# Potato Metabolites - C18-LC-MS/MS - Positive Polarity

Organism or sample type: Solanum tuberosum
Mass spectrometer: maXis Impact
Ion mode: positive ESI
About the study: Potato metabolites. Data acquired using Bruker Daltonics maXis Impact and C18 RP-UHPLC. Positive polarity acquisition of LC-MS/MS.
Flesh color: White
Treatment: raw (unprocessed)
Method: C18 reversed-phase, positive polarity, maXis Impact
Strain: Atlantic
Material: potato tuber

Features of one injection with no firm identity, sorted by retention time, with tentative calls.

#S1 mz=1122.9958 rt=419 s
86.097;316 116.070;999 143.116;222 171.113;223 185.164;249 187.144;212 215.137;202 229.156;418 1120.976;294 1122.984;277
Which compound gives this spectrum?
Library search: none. No confident formula. Fragments with one fitting formula: 116.070 C5H10NO2+, 86.097 C5H12N+.

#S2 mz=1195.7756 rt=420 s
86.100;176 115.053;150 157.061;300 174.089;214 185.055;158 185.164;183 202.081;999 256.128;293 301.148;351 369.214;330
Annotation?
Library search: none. No confident formula.

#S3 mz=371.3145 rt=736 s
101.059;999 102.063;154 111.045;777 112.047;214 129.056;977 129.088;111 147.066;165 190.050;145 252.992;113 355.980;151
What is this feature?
Ion formula probably C22H43O4+. (p = 0.86).
Peak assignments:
  101.059: C5H9O2+
  111.045: C6H7O2+
  129.056: C6H9O3+
  147.066: C6H11O4+

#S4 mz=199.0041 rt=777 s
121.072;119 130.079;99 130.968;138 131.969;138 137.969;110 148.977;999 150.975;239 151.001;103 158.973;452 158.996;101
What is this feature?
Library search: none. No confident formula. Mass differences fit CH4S to 151.001.

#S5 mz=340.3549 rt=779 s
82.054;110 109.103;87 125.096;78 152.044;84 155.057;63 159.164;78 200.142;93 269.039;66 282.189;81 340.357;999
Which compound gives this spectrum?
Ion formula probably C22H46NO+. A better scan would help confirm this.
